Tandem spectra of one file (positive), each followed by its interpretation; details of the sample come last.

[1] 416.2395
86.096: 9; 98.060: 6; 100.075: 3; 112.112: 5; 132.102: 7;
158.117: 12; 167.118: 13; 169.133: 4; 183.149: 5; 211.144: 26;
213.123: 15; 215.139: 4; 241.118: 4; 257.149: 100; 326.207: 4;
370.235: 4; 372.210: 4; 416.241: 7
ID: Ranked ion formulas (unconfirmed): C19H34N3O7+ (score 0.72, explains 97%). Top candidate: [M+H]+ of C19H33N3O7. Under C19H34N3O7+: fragment formulas: 326.207 C16H28N3O4+, 257.149 C12H21N2O4+, 241.118 C11H17N2O4+, 213.123 C10H17N2O3+, 211.144 C11H19N2O2+, 183.149 C10H19N2O+, 169.133 C9H17N2O+, 167.118 C9H15N2O+, 158.117 C8H16NO2+, 132.102 C6H14NO2+, 112.112 C7H14N+, 98.060 C5H8NO+, 86.096 C5H12N+. Retention time: 199 s.

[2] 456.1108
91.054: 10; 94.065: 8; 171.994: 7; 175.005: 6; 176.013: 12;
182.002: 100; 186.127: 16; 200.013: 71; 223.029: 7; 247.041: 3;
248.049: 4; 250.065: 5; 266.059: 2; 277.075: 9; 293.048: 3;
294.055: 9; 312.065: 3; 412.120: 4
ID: Ranked ion formulas (unconfirmed): C23H22NO7S+ (score 0.25, explains 96%); C15H26N3O9S2+ (score 0.23, explains 100%). By mass alone: 94.065 C6H8N+, 91.054 C7H7+. Retention time: 200 s.

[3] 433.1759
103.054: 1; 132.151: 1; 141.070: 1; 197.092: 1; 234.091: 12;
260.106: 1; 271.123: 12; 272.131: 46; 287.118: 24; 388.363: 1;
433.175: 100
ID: Ranked ion formulas (unconfirmed): C25H25N2O5+ (score 0.27, explains 92%). Precursor loses C6H10O4 to 287.118, C6H10O5 to 271.123. Retention time: 209 s.

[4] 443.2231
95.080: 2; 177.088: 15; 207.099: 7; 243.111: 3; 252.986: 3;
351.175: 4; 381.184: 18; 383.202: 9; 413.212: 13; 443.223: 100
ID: [M+Na]+ of C16H32N6O7; a weak lead is COCOCN(COC)c1nc(N(COC)COC)nc(N(COC)COC)n1 or something close to it. Retention time: 215 s.
Candidates for C16H32N6O7 [M+Na]+, with the chance of each: COCOCN(COC)c1nc(N(COC)COC)nc(N(COC)COC)n1 (0.27); COCN(COC)c1nc(N(COC)COC)nc(N(COC)COCCO)n1 (in silico) (0.12); none of these (0.61)
Assigned peaks: 351.175 C13H24N6NaO4+ (C3H8O3 lost); 381.184 C14H26N6NaO5+ (C2H6O2 lost); 383.202 C14H28N6NaO5+ (C2H4O2 lost); 413.212 C15H30N6NaO6+ (CH2O lost); 443.223 C16H32N6NaO7+ precursor

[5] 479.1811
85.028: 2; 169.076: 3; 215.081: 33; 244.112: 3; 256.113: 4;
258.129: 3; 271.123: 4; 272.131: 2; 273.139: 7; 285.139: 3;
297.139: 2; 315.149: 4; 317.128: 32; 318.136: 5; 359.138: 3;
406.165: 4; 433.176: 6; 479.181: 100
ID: C26H27N2O7+; most likely C26H26N2O7 as [M+H]+. No structure assigned. Retention time: 215 s.
Assigned peaks: 85.028 C4H5O2+; 169.076 C11H9N2+; 215.081 C12H11N2O2+; 244.112 C18H14N+; 256.113 C19H14N+; 258.129 C19H16N+; 271.123 C19H15N2+; 273.139 C19H17N2+; 285.139 C20H17N2+; 297.139 C21H17N2+; 315.149 C21H19N2O+; 317.128 C20H17N2O2+; 318.136 C20H18N2O2+•; 359.138 C22H19N2O3+; 406.165 C24H24NO5+ (C2H3NO2 lost); 433.176 C25H25N2O5+ (CH2O2 lost); 479.181 C26H27N2O7+ precursor

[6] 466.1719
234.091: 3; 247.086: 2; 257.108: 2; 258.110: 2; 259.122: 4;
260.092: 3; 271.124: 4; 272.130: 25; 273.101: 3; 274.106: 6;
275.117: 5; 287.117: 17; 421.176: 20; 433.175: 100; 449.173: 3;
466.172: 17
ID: No confident match or formula. Retention time: 216 s.

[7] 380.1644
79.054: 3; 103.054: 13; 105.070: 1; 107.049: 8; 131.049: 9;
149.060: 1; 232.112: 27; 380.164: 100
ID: C26H22NO2+; most likely C26H22NO2 as [M]+. No structure assigned. Retention time: 229 s.
Candidates for C26H22NO2 [M]+, with the chance of each: O=C(O)C(Cc1ccccc1)[n+]1cc(-c2ccccc2)cc(-c2ccccc2)c1 (in silico) (0.07); O=C(O)C(Cc1ccccc1)[n+]1c(-c2ccccc2)cccc1-c1ccccc1 (in silico) (0.05); none of these (0.88)
Assigned peaks: 79.054 C6H7+; 103.054 C8H7+; 107.049 C7H7O+; 131.049 C9H7O+; 232.112 C17H14N+; 380.164 C26H22NO2+ precursor

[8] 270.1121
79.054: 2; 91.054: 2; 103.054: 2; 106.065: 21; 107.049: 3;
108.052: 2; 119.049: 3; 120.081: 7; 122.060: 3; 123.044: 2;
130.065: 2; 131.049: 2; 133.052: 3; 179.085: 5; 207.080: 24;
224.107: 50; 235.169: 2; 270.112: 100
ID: [M+H]+ of C16H15NO3; a weak lead is O=C(O)C(Cc1ccccc1)N=Cc1ccccc1O or something close to it. Class: Carboxylic acids and derivatives. Retention time: 250 s.
Candidates for C16H15NO3 [M+H]+, with the chance of each: O=C(O)C(Cc1ccccc1)N=Cc1ccccc1O (0.39); O=C(O)C(Cc1ccccc1)N=Cc1ccc(O)cc1 (0.04); none of these (0.57)
Assigned peaks: 103.054 C8H7+; 106.065 C7H8N+; 107.049 C7H7O+; 119.049 C8H7O+; 120.081 C8H10N+; 122.060 C7H8NO+; 123.044 C7H7O2+; 130.065 C9H8N+; 131.049 C9H7O+; 179.085 C14H11+ (C2H5NO3 lost); 207.080 C15H11O+ (CH5NO2 lost); 224.107 C15H14NO+ (CH2O2 lost); 270.112 C16H16NO3+ precursor

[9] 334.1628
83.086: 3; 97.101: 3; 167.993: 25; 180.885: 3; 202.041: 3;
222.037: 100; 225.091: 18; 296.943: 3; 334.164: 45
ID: Tentative composition C16H25NNaO5+. Retention time: 252 s.
Assigned peaks: 222.037 C8H9NNaO5+; 225.091 C15H13O2+; 334.164 C16H25NNaO5+ precursor

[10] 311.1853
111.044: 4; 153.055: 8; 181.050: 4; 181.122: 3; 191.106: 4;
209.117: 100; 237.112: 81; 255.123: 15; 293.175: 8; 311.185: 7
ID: C17H27O5+; most likely C17H26O5 as [M+H]+. No structure assigned. Retention time: 253 s.
Assigned peaks: 153.055 C8H9O3+; 181.050 C9H9O4+; 191.106 C12H15O2+; 209.117 C12H17O3+; 237.112 C13H17O4+ (C4H10O lost); 255.123 C13H19O5+ (C4H8 lost); 293.175 C17H25O4+ (H2O lost); 311.185 C17H27O5+ precursor

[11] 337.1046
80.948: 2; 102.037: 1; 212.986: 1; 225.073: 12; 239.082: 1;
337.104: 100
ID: Tentative composition C18H18NaO5+. Retention time: 286 s.

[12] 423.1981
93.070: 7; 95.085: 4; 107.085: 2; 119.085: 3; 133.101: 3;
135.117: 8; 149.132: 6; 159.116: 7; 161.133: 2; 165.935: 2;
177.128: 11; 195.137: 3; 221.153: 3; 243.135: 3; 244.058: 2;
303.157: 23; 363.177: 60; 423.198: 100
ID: Tentative composition C20H32NaO8+. Retention time: 287 s.
Assigned peaks: 93.070 C7H9+; 95.085 C7H11+; 119.085 C9H11+; 133.101 C10H13+; 135.117 C10H15+; 149.132 C11H17+; 159.116 C12H15+; 177.128 C12H17O+; 195.137 C12H19O2+; 221.153 C14H21O2+; 243.135 C14H20NaO2+; 303.157 C16H24NaO4+; 363.177 C18H28NaO6+ (C2H4O2 lost); 423.198 C20H32NaO8+ precursor

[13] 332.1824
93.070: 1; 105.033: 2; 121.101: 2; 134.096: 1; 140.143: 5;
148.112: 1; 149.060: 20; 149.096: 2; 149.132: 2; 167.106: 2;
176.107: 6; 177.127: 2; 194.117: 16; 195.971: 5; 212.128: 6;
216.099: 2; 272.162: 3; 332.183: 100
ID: Likely CC(=O)OCCc1ccc(OCC(O)CNC(C)(C)C)cc1 or a close isomer (C17H27NO4, [M+Na]+). Retention time: 292 s.
Candidates for C17H27NO4 [M+Na]+, with the chance of each: CC(=O)OCCc1ccc(OCC(O)CNC(C)(C)C)cc1 (0.50); none of these (0.50)
Assigned peaks: 93.070 C7H9+; 105.033 C7H5O+; 121.101 C9H13+; 134.096 C9H12N+; 140.143 C9H18N+; 148.112 C10H14N+; 149.060 C9H9O2+; 149.096 C10H13O+; 149.132 C11H17+; 167.106 C10H15O2+; 176.107 C11H14NO+; 177.127 C12H17O+; 194.117 C11H16NO2+; 212.128 C11H18NO3+; 216.099 C11H15NNaO2+; 272.162 C15H23NNaO2+ (C2H4O2 lost); 332.183 C17H27NNaO4+ precursor

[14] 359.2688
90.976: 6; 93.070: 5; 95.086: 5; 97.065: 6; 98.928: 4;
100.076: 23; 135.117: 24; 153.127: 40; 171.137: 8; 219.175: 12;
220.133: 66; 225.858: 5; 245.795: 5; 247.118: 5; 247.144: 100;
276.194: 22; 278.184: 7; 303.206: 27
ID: Ranked ion formulas (unconfirmed): C22H35N2O2+ (score 0.42, explains 79%). Precursor loses C4H8 to 303.206. By mass alone: 135.117 C10H15+, 97.065 C6H9O+, 95.086 C7H11+, 93.070 C7H9+. Retention time: 300 s.

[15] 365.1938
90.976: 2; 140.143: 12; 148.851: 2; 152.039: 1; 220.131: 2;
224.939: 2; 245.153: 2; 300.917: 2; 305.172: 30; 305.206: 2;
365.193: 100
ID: C18H30NaO6+; most likely C18H30O6 as [M+Na]+. No structure assigned. Another ion of the same compound would help confirm this. Retention time: 307 s.
Assigned peaks: 245.153 C16H21O2+; 305.172 C16H26NaO4+ (C2H4O2 lost); 365.193 C18H30NaO6+ precursor

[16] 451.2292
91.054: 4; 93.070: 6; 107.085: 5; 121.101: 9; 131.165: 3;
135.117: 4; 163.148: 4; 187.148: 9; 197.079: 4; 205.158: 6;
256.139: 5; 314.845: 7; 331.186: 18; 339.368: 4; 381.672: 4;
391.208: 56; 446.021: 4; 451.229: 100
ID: Ranked ion formulas (unconfirmed): C19H35N2O10+ (score 0.22, explains 72%). Precursor loses C2H4O2 to 391.208. By mass alone: 163.148 C12H19+, 135.117 C10H15+, 121.101 C9H13+, 107.085 C8H11+, 93.070 C7H9+, 91.054 C7H7+. Retention time: 325 s.

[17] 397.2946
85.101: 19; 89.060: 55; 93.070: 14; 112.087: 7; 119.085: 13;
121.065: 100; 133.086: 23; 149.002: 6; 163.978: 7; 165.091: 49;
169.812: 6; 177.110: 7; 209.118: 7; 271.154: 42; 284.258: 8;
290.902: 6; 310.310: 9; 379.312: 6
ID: [M+H]+ of C23H40O5; a weak lead is nonoxynol 4, CCCCCCCCCc1ccc(OCCOCCOCCOCCO)cc1 or something close to it. Retention time: 336 s.
Candidates for C23H40O5 [M+H]+, with the chance of each: CCCCCCC(C)(C)c1ccc(OCCOCCOCCOCCO)cc1 (0.25); nonoxynol 4, CCCCCCCCCc1ccc(OCCOCCOCCOCCO)cc1 (0.19); none of these (0.56)
Assigned peaks: 85.101 C6H13+; 93.070 C7H9+; 119.085 C9H11+; 121.065 C8H9O+; 165.091 C10H13O2+; 209.118 C12H17O3+; 271.154 C14H23O5+

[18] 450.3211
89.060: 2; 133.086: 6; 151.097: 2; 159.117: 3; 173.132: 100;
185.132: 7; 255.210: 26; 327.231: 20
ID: [M+NH4]+ of C26H40O5, probably CC(C)c1ccc2c(c1)CCC1C(C)(C(=O)OCCOCCOCCO)CCCC21C. Retention time: 337 s.
Candidates for C26H40O5 [M+NH4]+, with the chance of each: CC(C)c1ccc2c(c1)CCC1C(C)(C(=O)OCCOCCOCCO)CCCC21C (0.75); none of these (0.25)
Assigned peaks: 173.132 C13H17+; 185.132 C14H17+; 255.210 C19H27+ (piece *C1(C)CCCC2(C)c3ccc(C(C)C)cc3CCC12)

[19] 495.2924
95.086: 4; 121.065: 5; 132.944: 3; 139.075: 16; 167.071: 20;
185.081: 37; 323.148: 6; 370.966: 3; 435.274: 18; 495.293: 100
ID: C25H44NaO8+; most likely C25H44O8 as [M+Na]+. No structure assigned. Retention time: 407 s.
Assigned peaks: 95.086 C7H11+; 121.065 C8H9O+; 139.075 C8H11O2+; 167.071 C9H11O3+; 185.081 C9H13O4+; 323.148 C15H24NaO6+; 495.293 C25H44NaO8+ precursor

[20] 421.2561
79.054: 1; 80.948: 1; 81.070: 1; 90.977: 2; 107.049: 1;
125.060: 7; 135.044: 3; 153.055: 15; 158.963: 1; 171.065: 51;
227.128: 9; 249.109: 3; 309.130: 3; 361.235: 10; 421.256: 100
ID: C22H38NaO6+; most likely C22H38O6 as [M+Na]+. No structure assigned. Retention time: 432 s.
Assigned peaks: 125.060 C7H9O2+; 135.044 C8H7O2+; 153.055 C8H9O3+; 171.065 C8H11O4+; 227.128 C12H19O4+; 249.109 C12H18NaO4+; 309.130 C14H22NaO6+; 361.235 C20H34NaO4+ (C2H4O2 lost); 421.256 C22H38NaO6+ precursor

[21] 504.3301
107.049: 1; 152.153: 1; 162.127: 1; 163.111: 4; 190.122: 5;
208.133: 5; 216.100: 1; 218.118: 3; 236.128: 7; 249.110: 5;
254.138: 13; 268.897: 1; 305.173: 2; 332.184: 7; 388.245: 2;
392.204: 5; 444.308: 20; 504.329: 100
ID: Tentative composition C27H47NNaO6+. Retention time: 441 s.
Assigned peaks: 107.049 C7H7O+; 162.127 C11H16N+; 163.111 C11H15O+; 190.122 C12H16NO+; 208.133 C12H18NO2+; 216.100 C11H15NNaO2+; 218.118 C13H16NO2+; 236.128 C13H18NO3+; 249.110 C12H18NaO4+; 254.138 C13H20NO4+; 332.184 C17H27NNaO4+; 388.245 C21H35NNaO4+; 392.204 C19H31NNaO6+; 444.308 C25H43NNaO4+ (C2H4O2 lost); 504.329 C27H47NNaO6+ precursor

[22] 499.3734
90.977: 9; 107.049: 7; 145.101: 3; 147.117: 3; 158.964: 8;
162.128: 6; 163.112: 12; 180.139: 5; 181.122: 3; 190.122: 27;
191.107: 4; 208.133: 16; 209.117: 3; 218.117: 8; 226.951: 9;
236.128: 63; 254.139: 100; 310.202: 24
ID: Tentative composition C27H51N2O6+. Retention time: 441 s.
Assigned peaks: 107.049 C7H7O+; 162.128 C11H16N+; 163.112 C11H15O+; 180.139 C11H18NO+; 190.122 C12H16NO+; 191.107 C12H15O2+; 208.133 C12H18NO2+; 218.117 C13H16NO2+; 236.128 C13H18NO3+; 254.139 C13H20NO4+; 310.202 C17H28NO4+

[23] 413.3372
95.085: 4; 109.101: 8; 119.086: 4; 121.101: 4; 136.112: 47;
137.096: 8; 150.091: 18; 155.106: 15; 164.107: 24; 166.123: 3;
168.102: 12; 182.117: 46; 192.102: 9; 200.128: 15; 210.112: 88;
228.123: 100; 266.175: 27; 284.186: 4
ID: Tentative composition C23H45N2O4+. Retention time: 442 s.
Assigned peaks: 95.085 C7H11+; 109.101 C8H13+; 136.112 C9H14N+; 137.096 C9H13O+; 150.091 C9H12NO+; 155.106 C9H15O2+; 164.107 C10H14NO+; 168.102 C9H14NO2+; 182.117 C10H16NO2+; 192.102 C11H14NO2+; 200.128 C10H18NO3+; 210.112 C11H16NO3+; 228.123 C11H18NO4+

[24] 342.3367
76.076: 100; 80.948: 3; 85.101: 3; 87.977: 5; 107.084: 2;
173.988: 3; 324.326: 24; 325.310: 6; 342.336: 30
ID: [M+H]+ of C21H43NO2; a weak lead is N-(2-hydroxypropyl)octadecanamide, CCCCCCCCCCCCCCCCCC(=O)NCC(C)O or something close to it. Retention time: 446 s.
Candidates for C21H43NO2 [M+H]+, with the chance of each: N-(2-hydroxypropyl)octadecanamide, CCCCCCCCCCCCCCCCCC(=O)NCC(C)O (0.57); none of these (0.43)
Assigned peaks: 76.076 C3H10NO+; 324.326 C21H42NO+ (H2O lost); 325.310 C21H41O2+ (NH3 lost); 342.336 C21H44NO2+ precursor

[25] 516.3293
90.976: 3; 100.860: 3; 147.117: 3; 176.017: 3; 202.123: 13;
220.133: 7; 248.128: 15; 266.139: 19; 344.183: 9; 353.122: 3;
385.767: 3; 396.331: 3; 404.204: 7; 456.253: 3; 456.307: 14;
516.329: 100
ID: Ranked ion formulas (unconfirmed): C28H47NNaO6+ (score 0.10, explains 73%). Precursor loses C2H4O2 to 456.307. By mass alone: 147.117 C11H15+. Retention time: 457 s.

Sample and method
Organism: Tunicata
MS platform: Q Exactive
Preparation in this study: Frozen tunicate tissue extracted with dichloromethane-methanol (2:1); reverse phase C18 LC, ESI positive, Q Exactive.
Strain: Didemnum sp - Orange
Material: tunicate tissue
Extract: dichloromethane-methanol (2:1)
Method: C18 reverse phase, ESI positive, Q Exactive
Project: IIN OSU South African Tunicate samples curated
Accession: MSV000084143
